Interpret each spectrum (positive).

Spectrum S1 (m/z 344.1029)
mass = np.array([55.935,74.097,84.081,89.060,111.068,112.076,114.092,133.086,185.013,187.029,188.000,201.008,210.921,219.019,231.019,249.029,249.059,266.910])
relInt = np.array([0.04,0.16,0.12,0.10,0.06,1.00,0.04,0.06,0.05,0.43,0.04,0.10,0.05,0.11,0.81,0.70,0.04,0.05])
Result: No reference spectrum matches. Formula: undetermined. By mass alone: 133.086 C6H13O3+, 112.076 C6H10NO+, 89.060 C4H9O2+, 84.081 C5H10N+, 74.097 C4H12N+. It comes off at 2.4 min.

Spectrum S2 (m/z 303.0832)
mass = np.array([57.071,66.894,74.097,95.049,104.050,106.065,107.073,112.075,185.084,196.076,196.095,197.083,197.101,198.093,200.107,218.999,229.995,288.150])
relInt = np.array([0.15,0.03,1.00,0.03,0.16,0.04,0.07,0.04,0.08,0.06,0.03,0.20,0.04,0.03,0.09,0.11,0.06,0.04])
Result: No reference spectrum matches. Formula: undetermined. By mass alone: 74.097 C4H12N+. It comes off at 2.4 min.

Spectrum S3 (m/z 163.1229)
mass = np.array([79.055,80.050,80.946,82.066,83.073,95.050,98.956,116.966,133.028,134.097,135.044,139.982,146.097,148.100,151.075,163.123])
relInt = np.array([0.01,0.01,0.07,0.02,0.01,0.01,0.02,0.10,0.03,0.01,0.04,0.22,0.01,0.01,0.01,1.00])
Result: Ion formula probably C10H15N2+. The call may need more than this one scan. It comes off at 2.4 min.

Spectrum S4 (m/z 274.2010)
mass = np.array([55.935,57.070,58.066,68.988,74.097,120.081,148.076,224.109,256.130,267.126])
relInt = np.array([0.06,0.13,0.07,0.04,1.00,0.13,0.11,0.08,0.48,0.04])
ion = ["","C4H9+","C3H8N+","","C4H12N+","C8H10N+ (loss of C6H18O4)","C9H10NO+ (loss of C5H18O3)","","",""]
Result: Ion formula probably C14H28NO4+. It comes off at 2.3 min.

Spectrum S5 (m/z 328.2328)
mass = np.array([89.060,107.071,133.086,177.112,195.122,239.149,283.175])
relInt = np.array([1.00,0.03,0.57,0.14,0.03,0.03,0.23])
ion = ["C4H9O2+","","C6H13O3+ (loss of C8H21NO4)","C8H17O4+ (loss of C6H17NO3)","","","C12H27O7+ (loss of C2H7N)"]
Result: Tentatively CCOCCOCCOCCOCCOCCOCCO (C14H30O7, [M+NH4]+). Class: Organooxygen compounds. It comes off at 2.2 min.
Structure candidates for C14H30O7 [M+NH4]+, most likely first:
  CCOCCOCCOCCOCCOCCOCCO (63%)
  none of these (37%)

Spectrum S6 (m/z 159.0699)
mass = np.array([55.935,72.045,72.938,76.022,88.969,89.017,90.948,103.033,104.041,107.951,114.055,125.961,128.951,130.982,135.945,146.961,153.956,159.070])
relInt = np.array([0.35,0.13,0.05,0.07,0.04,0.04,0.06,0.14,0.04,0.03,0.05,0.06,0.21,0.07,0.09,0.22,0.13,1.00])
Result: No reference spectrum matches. Formula: undetermined. It comes off at 2.3 min.

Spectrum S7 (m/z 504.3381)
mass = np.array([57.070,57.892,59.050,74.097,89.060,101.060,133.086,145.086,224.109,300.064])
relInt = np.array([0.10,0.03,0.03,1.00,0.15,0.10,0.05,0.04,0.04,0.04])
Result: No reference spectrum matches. Formula: undetermined. By mass alone: 101.060 C5H9O2+, 89.060 C4H9O2+, 74.097 C4H12N+, 57.070 C4H9+. It comes off at 2.4 min.

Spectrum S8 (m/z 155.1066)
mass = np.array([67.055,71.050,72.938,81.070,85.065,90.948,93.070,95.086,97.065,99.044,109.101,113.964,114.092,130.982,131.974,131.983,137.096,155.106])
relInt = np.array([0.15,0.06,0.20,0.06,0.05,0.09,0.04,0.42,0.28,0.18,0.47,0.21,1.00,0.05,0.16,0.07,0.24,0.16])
ion = ["C5H7+ (loss of C4H8O2)","C4H7O+ (loss of C5H8O)","","C6H9+ (loss of C3H6O2)","C5H9O+ (loss of C4H6O)","","C7H9+ (loss of C2H6O2)","C7H11+ (loss of C2H4O2)","C6H9O+ (loss of C3H6O)","C5H7O2+ (loss of C4H8)","C8H13+ (loss of CH2O2)","","","","","","C9H13O+ (loss of H2O)","precursor"]
Result: C9H15O2+; most likely C9H14O2 as [M+H]+. No structure assigned. It comes off at 2.4 min.
Structure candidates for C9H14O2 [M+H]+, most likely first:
  5-pent-1-enyloxolan-2-one, CCCC=CC1CCC(=O)O1 (14%)
  none of these (86%)

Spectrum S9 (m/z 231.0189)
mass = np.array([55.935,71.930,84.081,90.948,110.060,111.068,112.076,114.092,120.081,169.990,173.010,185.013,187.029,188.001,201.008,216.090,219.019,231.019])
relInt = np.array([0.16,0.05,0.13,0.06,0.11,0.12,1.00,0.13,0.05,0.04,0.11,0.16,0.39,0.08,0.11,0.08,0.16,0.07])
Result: Probably not a sample metabolite as such: iron adduct ion, FeC7H13NO4+. It comes off at 2.4 min.

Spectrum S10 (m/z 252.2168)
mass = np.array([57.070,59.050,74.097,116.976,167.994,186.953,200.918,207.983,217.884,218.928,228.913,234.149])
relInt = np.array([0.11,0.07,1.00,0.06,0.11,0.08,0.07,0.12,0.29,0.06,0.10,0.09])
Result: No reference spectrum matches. Formula: undetermined. By mass alone: 74.097 C4H12N+. It comes off at 2.2 min.

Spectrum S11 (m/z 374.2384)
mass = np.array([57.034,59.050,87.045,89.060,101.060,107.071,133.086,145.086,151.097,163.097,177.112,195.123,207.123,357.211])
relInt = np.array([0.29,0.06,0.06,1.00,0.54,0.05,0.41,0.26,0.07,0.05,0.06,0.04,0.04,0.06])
ion = ["C3H5O+","C3H7O+","C4H7O2+","C4H9O2+","C5H9O2+","C4H11O3+","C6H13O3+","C7H13O3+","C6H15O4+","C7H15O4+","C8H17O4+ (loss of C7H19NO5)","C8H19O5+ (loss of C7H17NO4)","",""]
Result: Tentatively 1,3-bis[2-[2-(2-hydroxyethoxy)ethoxy]ethoxy]propan-2-ol, OCCOCCOCCOCC(O)COCCOCCOCCO or a related isomer (C15H32O9, [M+NH4]+). Class: Glycerolipids. It comes off at 2.3 min.
Structure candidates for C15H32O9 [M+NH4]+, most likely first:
  1,3-bis[2-[2-(2-hydroxyethoxy)ethoxy]ethoxy]propan-2-ol, OCCOCCOCCOCC(O)COCCOCCOCCO (32%)
  OCCOCCOCC(COCCOCCO)OCCOCCO (7%)
  OCCOCCOCCOCCOCCOCCOCC(O)CO (4%)
  none of these (57%)

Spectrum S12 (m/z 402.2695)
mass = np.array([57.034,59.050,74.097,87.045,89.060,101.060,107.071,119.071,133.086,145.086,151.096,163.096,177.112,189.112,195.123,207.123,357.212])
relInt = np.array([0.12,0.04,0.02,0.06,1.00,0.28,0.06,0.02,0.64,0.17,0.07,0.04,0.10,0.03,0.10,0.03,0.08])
ion = ["C3H5O+","","","C4H7O2+","C4H9O2+","C5H9O2+","C4H11O3+","","C6H13O3+","C7H13O3+","C6H15O4+","C7H15O4+","C8H17O4+","","C8H19O5+","",""]
Result: C17H40NO9+; most likely C17H36O9 as [M+NH4]+. No structure assigned. A better scan would help confirm this. It comes off at 2.3 min.

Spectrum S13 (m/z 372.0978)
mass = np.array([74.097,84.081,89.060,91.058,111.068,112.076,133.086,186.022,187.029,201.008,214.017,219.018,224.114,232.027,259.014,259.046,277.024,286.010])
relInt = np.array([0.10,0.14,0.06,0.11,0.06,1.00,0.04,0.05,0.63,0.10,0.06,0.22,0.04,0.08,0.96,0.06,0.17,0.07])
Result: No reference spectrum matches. Formula: undetermined. By mass alone: 112.076 C6H10NO+, 89.060 C4H9O2+, 84.081 C5H10N+, 74.097 C4H12N+. It comes off at 2.4 min.

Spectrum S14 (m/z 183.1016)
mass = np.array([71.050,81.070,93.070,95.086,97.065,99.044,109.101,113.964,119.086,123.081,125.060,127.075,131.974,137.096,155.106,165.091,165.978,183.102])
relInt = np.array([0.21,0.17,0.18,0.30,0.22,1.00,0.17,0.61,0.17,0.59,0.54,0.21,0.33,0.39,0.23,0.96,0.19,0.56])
ion = ["C4H7O+ (loss of C6H8O2)","C6H9+ (loss of C4H6O3)","C7H9+ (loss of C3H6O3)","C7H11+ (loss of C3H4O3)","C6H9O+ (loss of C4H6O2)","C5H7O2+ (loss of C5H8O)","C8H13+ (loss of C2H2O3)","","C9H11+ (loss of CH2O2 + H2O)","C8H11O+ (loss of C2H4O2)","C7H9O2+ (loss of C3H6O)","C7H11O2+ (loss of C3H4O)","","C9H13O+ (loss of CH2O2)","C9H15O2+ (loss of CO)","C10H13O2+ (loss of H2O)","","precursor"]
Result: C10H15O3+; most likely C10H14O3 as [M+H]+. No structure assigned. It comes off at 2.3 min.

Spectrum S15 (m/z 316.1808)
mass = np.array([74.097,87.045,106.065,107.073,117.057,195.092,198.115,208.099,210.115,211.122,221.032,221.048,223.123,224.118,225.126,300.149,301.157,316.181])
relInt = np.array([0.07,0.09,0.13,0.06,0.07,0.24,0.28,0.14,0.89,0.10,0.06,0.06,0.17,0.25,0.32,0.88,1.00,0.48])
ion = ["C4H12N+","","C7H8N+","","","C13H11N2+ (loss of C8H11N)","C13H14N2+•","C14H12N2+•","C14H14N2+•","","","","C15H15N2+ (loss of C6H7N)","C14H14N3+ (loss of C7H8)","C14H15N3+•","C20H18N3+ (loss of CH4)","","precursor"]
Result: Ion formula probably C21H22N3+. It comes off at 2.3 min.
Structure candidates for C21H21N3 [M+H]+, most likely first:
  CC1=CC(=C(c2ccc(N)cc2)c2ccc(N)c(C)c2)C=CC1=N (27%)
  CN=C1C=CC(=C(c2ccc(N)cc2)c2ccc(NC)cc2)C=C1 (4%)
  none of these (69%)

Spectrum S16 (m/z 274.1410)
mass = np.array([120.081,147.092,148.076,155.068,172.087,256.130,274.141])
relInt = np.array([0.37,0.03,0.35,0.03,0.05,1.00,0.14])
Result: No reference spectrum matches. Formula: undetermined. Neutral losses: H2O to 256.130. By mass alone: 148.076 C9H10NO+, 120.081 C8H10N+. Possible markers: 120.081 (phenylalanine immonium). It comes off at 2.1 min.

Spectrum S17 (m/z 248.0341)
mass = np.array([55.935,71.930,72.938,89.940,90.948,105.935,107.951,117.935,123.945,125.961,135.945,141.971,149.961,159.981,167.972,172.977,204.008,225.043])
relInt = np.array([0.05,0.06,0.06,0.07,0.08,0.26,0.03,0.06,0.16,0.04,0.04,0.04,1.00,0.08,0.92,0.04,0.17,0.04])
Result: Likely inorganic or metal-containing ion. It comes off at 2.4 min.

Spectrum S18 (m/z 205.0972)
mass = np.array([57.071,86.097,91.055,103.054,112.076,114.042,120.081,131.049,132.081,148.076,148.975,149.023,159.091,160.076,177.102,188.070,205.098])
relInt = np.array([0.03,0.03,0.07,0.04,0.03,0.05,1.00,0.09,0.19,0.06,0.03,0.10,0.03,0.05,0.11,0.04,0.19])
ion = ["","","C7H7+ (loss of C4H6N2O2)","C8H7+ (loss of C3H6N2O2)","","","C8H10N+ (loss of C3H3NO2)","C9H7O+ (loss of C2H6N2O)","C9H10N+ (loss of C2H3NO2)","C9H10NO+ (loss of C2H3NO)","","","","C10H10NO+ (loss of CH3NO)","C10H13N2O+ (loss of CO)","","precursor"]
Result: Tentatively O=C1CNC(=O)C(Cc2ccccc2)N1 or a related isomer (C11H12N2O2, [M+H]+). Class: Carboxylic acids and derivatives. It comes off at 2.3 min.
Structure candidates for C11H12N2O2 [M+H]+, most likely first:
  O=C1CNC(=O)C(Cc2ccccc2)N1 (57%)
  none of these (43%)

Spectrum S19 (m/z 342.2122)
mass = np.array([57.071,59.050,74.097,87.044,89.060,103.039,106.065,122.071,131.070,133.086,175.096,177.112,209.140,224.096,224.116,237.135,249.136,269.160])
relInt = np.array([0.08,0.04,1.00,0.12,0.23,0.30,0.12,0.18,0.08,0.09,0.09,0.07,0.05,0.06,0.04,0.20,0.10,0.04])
ion = ["C4H9+","","","C4H7O2+","C4H9O2+","C4H7O3+","","","C6H11O3+","C6H13O3+","C8H15O4+ (loss of C6H17NO4)","C8H17O4+ (loss of C6H15NO4)","C9H21O5+ (loss of C5H11NO3)","","","C10H21O6+ (loss of C4H11NO2)","",""]
Result: Ion formula probably C14H32NO8+. It comes off at 2.2 min.

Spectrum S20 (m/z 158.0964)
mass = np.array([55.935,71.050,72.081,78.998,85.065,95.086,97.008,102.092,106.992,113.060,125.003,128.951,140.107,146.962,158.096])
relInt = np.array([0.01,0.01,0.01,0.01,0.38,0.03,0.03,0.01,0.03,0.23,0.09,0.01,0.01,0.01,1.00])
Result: Ion formula probably C11H12N+. The call may need more than this one scan. It comes off at 2.2 min.

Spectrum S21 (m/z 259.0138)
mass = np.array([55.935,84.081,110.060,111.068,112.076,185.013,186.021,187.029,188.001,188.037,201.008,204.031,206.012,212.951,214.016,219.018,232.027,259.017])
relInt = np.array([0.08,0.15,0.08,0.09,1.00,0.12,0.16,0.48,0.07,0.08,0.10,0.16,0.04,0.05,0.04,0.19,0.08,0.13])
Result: Probably not a sample metabolite as such: iron adduct ion, FeC9H12N2O2Na+. It comes off at 2.4 min.

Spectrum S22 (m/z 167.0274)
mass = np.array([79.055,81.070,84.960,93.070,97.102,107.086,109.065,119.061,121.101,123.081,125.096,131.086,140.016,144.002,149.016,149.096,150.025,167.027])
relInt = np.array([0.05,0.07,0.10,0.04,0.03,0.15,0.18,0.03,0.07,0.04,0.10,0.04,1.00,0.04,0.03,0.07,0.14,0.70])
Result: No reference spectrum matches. Candidate ion formulas, none certain: C7H7N2OS+ (score 0.82, explains 34%). The first would be C7H6N2OS as [M+H]+. If C7H7N2OS+: fragments: 140.016 C6H6NOS+, 79.055 C6H7+. Neutral losses: HCN to 140.016. It comes off at 2.2 min.

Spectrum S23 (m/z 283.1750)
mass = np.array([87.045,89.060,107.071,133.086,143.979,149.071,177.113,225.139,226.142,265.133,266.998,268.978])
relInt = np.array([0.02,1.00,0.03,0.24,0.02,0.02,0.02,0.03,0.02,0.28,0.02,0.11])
ion = ["","C4H9O2+ (piece *CCOCCO)","","C6H13O3+ (piece *CCOCCOCCO)","","","","","","","",""]
Result: Likely Hexaethylene glycol, OCCOCCOCCOCCOCCOCCO (C12H26O7, [M+H]+). Class: Organooxygen compounds. It comes off at 2.3 min.
Structure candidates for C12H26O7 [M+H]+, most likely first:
  Hexaethylene glycol, OCCOCCOCCOCCOCCOCCO (90%)
  none of these (10%)

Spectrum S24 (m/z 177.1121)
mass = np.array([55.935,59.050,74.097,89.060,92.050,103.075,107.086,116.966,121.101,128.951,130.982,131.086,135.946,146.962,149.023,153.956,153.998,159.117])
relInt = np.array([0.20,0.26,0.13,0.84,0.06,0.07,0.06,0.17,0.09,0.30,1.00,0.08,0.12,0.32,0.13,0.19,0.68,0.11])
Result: Ion formula probably C8H17O4+. Some main peaks are unassigned, so the spectrum may be mixed. It comes off at 2.2 min.

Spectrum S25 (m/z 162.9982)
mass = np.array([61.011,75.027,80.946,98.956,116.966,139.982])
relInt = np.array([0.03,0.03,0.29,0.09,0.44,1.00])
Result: Likely inorganic or metal-containing ion. It comes off at 2.2 min.

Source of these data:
Mass spectrometer: Q Exactive HF
Preparation in this study: Culture supernatant extracted by solid phase extraction (PPL); untargeted LC-MS/MS on Q Exactive HF.
Run details: extract: solid phase extraction (PPL); material: culture supernatant
Project: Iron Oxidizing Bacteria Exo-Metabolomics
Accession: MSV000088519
